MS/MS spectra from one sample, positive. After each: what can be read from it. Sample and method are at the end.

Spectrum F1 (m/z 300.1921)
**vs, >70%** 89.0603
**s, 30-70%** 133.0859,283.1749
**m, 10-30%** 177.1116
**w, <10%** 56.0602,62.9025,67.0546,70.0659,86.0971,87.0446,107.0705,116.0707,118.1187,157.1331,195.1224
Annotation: Ion C14H26N3O4+, likely [M+H]+ of C14H25N3O4; structure open. It comes off at 6.7 min.
Peak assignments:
- 70.0659: C4H8N+
- 86.0971: C5H12N+
- 107.0705: C4H11O3+
- 116.0707: C5H10NO2+

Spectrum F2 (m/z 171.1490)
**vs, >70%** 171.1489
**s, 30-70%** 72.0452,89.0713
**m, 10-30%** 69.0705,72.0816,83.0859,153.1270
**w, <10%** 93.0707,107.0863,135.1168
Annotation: Tentatively 3-Cyclohexyl-1,1-dimethylurea, CN(C)C(=O)NC1CCCCC1 (C9H18N2O, [M+H]+). It comes off at 6.9 min.
Peak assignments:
- 69.0705: C5H9+
- 72.0452: C3H6NO+ (loss of C6H13N)
- 72.0816: C4H10N+ (loss of C5H9NO)
- 83.0859: C6H11+ (loss of C3H8N2O)
- 89.0713: C3H9N2O+ (loss of C6H10)
- 93.0707: C7H9+ (loss of C2H10N2O)
- 107.0863: C8H11+ (loss of CH8N2O)
- 171.1489: C9H19N2O+ (precursor)
Chance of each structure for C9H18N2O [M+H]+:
- 3-Cyclohexyl-1,1-dimethylurea, CN(C)C(=O)NC1CCCCC1 (0.60)
- other (0.40)

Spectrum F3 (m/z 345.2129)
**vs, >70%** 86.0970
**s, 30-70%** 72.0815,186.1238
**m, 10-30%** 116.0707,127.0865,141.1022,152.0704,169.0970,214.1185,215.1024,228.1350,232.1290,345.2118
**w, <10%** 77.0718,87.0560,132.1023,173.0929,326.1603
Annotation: Ion C15H29N4O5+, likely [M+H]+ of C15H28N4O5; structure open. It comes off at 7.2 min.
Peak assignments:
- 72.0815: C4H10N+
- 77.0718: C2H9N2O+
- 86.0970: C5H12N+
- 87.0560: C3H7N2O+
- 116.0707: C5H10NO2+
- 127.0865: C6H11N2O+
- 132.1023: C6H14NO2+
- 141.1022: C7H13N2O+
- 152.0704: C8H10NO2+
- 169.0970: C8H13N2O2+
- 173.0929: C7H13N2O3+
- 186.1238: C8H16N3O2+
- 214.1185: C9H16N3O3+
- 215.1024: C9H15N2O4+
- 228.1350: C10H18N3O3+
- 232.1290: C9H18N3O4+
- 345.2118: C15H29N4O5+ (precursor)
Chance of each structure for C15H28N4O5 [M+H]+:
- Val-Asn-Ile, CCC(C)C(NC(=O)C(CC(N)=O)NC(=O)C(N)C(C)C)C(=O)O (0.17)
- Val-Asn-Leu, CC(C)CC(NC(=O)C(CC(N)=O)NC(=O)C(N)C(C)C)C(=O)O (0.14)
- other (0.69)

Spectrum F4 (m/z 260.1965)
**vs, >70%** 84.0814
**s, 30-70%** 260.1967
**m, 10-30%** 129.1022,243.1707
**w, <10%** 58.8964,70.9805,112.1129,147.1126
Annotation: Tentatively H-Lys-Leu-OH, CC(C)CC(NC(=O)C(N)CCCCN)C(=O)O or a related isomer (C12H25N3O3, [M+H]+). Likely class: Carboxylic acids and derivatives. It comes off at 7.3 min.
Peak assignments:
- 84.0814: C5H10N+
- 112.1129: C7H14N+
- 129.1022: C6H13N2O+
- 147.1126: C6H15N2O2+
- 243.1707: C12H23N2O3+ (loss of NH3)
- 260.1967: C12H26N3O3+ (precursor)
Chance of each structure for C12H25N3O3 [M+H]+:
- H-Lys-Leu-OH, CC(C)CC(NC(=O)C(N)CCCCN)C(=O)O (0.57)
- Lysyl-Isoleucine, CCC(C)C(NC(=O)C(N)CCCCN)C(=O)O (0.04)
- other (0.39)

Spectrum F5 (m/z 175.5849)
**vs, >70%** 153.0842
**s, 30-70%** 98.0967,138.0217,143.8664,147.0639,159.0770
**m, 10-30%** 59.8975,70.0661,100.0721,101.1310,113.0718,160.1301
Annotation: No annotation. It comes off at 7.7 min.

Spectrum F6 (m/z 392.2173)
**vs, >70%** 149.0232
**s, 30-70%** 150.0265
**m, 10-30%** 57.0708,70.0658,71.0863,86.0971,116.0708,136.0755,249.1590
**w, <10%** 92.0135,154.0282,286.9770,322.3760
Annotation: Tentatively Leu-Tyr-Pro, CC(C)CC(N)C(=O)NC(Cc1ccc(O)cc1)C(=O)N1CCCC1C(=O)O or a related isomer (C20H29N3O5, [M+H]+). It comes off at 7.8 min.
Peak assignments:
- 57.0708: C4H9+
- 70.0658: C4H8N+
- 71.0863: C5H11+
- 86.0971: C5H12N+
- 116.0708: C5H10NO2+
- 136.0755: C8H10NO+
- 149.0232: C8H5O3+

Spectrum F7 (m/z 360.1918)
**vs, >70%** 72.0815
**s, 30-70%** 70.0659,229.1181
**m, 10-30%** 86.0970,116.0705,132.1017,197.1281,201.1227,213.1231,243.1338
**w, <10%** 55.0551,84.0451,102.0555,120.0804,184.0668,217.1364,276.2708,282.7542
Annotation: Fragments with one fitting formula: 116.0705 C5H10NO2+, 102.0555 C4H8NO2+, 86.0970 C5H12N+, 84.0451 C4H6NO+. It comes off at 8.1 min.

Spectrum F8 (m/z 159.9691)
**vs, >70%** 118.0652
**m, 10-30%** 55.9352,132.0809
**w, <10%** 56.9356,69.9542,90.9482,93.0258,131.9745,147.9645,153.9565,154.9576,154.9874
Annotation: Unknown. It comes off at 8.2 min.

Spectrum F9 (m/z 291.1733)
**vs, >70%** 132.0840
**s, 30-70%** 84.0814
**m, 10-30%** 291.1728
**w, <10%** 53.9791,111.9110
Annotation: Ion C13H27N2O3S+, likely [M+H]+ of C13H26N2O3S; structure open. This scan alone may not settle the call. It comes off at 8.3 min.
Peak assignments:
- 84.0814: C5H10N+
- 132.0840: C6H14NS+
- 291.1728: C13H27N2O3S+ (precursor)

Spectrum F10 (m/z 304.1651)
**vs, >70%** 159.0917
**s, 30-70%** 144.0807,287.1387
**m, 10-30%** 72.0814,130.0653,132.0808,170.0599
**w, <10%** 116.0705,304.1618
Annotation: Likely tryptophylvaline, CC(C)C(NC(=O)C(N)Cc1c[nH]c2ccccc12)C(=O)O or a close isomer (C16H21N3O3, [M+H]+). It comes off at 8.3 min.
Peak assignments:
- 72.0814: C4H10N+
- 116.0705: C5H10NO2+
- 130.0653: C9H8N+
- 132.0808: C9H10N+
- 144.0807: C10H10N+
- 159.0917: C10H11N2+
- 170.0599: C11H8NO+
Chance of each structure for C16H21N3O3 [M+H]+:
- tryptophylvaline, CC(C)C(NC(=O)C(N)Cc1c[nH]c2ccccc12)C(=O)O (0.75)
- other (0.25)

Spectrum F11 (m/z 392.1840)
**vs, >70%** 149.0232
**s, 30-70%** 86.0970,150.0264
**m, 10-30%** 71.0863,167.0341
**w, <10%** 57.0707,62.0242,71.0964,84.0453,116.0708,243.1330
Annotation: Fragments with one fitting formula: 116.0708 C5H10NO2+, 86.0970 C5H12N+. It comes off at 8.5 min.

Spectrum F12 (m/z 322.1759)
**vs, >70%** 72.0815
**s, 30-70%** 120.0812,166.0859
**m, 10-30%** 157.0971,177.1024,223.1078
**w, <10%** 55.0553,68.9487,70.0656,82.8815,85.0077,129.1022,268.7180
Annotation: Likely Val-Gly-Phe, CC(C)C(N)C(=O)NCC(=O)NC(Cc1ccccc1)C(=O)O or a close isomer (C16H23N3O4, [M+H]+). It comes off at 8.7 min.
Peak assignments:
- 55.0553: C4H7+
- 70.0656: C4H8N+
- 72.0815: C4H10N+
- 120.0812: C8H10N+
- 129.1022: C6H13N2O+
- 157.0971: C7H13N2O2+
- 166.0859: C9H12NO2+
- 177.1024: C10H13N2O+
- 223.1078: C11H15N2O3+ (loss of C5H9NO)
Chance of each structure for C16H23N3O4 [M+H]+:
- Val-Gly-Phe, CC(C)C(N)C(=O)NCC(=O)NC(Cc1ccccc1)C(=O)O (0.71)
- other (0.29)

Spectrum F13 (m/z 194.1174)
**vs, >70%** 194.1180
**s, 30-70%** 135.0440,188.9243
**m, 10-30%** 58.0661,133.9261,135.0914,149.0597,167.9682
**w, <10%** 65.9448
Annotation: Ion formula C11H16NO2+; adduct and structure open. This scan alone may not settle the call. It comes off at 8.9 min.

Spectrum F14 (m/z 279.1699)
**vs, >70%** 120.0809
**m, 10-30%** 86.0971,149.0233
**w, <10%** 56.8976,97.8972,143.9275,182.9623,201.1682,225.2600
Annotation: Tentatively H-Ile-Phe, CCC(C)C(N)C(=O)NC(Cc1ccccc1)C(=O)O or a related isomer (C15H22N2O3, [M+H]+). Likely class: Carboxylic acids and derivatives. It comes off at 9.0 min.
Peak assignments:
- 86.0971: C5H12N+
- 120.0809: C8H10N+
- 149.0233: C8H5O3+
Chance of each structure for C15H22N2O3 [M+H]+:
- H-Leu-Phe-OH, CC(C)CC(N)C(=O)NC(Cc1ccccc1)C(=O)O (0.12)
- H-Phe-Leu-OH, CC(C)CC(NC(=O)C(N)Cc1ccccc1)C(=O)O (0.06)
- H-Ile-Phe, CCC(C)C(N)C(=O)NC(Cc1ccccc1)C(=O)O (0.05)
- Phenylalanylisoleucine, CCC(C)C(NC(=O)C(N)Cc1ccccc1)C(=O)O (0.03)
- other (0.74)

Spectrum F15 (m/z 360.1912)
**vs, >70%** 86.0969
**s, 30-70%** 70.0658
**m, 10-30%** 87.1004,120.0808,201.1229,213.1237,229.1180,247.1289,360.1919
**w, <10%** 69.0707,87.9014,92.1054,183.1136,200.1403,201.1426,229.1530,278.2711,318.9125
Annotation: Tentatively Phe-Pro-Pro, NC(Cc1ccccc1)C(=O)N1CCCC1C(=O)N1CCCC1C(=O)O or a related isomer (C19H25N3O4, [M+H]+). Likely class: Polypeptides. This scan alone may not settle the call. It comes off at 9.4 min.
Peak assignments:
- 69.0707: C5H9+
- 70.0658: C4H8N+
- 86.0969: C5H12N+
- 120.0808: C8H10N+
- 183.1136: C9H15N2O2+
- 200.1403: C9H18N3O2+
- 213.1237: C10H17N2O3+
- 229.1180: C10H17N2O4+
- 360.1919: C19H26N3O4+ (precursor)
Chance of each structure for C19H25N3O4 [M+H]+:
- Phe-Pro-Pro, NC(Cc1ccccc1)C(=O)N1CCCC1C(=O)N1CCCC1C(=O)O (0.69)
- other (0.31)

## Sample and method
Acquired on: Q Exactive
Material: sewage sludge
Method: iterative inclusion list acquisition
Project: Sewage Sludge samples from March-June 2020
